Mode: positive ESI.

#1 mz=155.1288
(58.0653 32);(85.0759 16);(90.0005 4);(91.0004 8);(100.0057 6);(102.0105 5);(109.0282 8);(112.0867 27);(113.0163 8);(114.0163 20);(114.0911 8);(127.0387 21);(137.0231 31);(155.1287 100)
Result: Tentative composition C7H15N4+. RT = 726 s

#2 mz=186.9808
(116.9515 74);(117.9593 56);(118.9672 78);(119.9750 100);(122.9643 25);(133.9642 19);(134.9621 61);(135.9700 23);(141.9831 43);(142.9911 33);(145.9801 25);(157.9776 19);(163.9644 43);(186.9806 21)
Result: Likely inorganic or metal-containing ion. A better scan would help confirm this. RT = 727 s

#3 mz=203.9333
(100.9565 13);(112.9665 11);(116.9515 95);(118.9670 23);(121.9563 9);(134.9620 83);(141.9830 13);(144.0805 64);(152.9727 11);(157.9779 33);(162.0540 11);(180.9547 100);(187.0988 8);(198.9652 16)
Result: No annotation. RT = 727 s

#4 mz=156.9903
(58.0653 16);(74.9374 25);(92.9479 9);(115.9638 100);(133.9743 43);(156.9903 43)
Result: Likely inorganic or metal-containing ion. RT = 727 s

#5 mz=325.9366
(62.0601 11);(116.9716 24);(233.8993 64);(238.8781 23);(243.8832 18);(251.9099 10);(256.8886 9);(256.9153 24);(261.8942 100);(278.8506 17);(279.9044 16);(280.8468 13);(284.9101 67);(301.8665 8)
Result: Likely inorganic or metal-containing ion. RT = 727 s

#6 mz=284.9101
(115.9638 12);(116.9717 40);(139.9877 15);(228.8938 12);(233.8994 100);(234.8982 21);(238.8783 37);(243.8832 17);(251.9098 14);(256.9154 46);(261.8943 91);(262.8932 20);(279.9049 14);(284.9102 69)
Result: Likely inorganic or metal-containing ion. RT = 728 s

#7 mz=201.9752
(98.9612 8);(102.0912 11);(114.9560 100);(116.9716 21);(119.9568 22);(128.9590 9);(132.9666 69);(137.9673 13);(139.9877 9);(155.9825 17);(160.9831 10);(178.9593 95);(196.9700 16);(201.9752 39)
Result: Likely inorganic or metal-containing ion. RT = 728 s

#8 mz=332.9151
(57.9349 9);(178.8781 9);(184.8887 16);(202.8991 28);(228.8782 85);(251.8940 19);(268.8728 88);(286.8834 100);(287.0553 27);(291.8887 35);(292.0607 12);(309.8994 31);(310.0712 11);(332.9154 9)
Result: Likely inorganic or metal-containing ion. RT = 729 s

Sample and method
Species: Alternaria
Acquired on: Q Exactive
Preparation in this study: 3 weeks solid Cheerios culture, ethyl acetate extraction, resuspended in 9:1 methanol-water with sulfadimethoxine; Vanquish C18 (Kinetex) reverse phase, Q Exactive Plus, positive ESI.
Time: 3 weeks
Method: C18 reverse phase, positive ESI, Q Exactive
Extract: ethyl acetate
Material: fungal culture extract
Data set: Chemical and Genetic Fungal Diversity
Tags: LCMS, ALTERNARIA
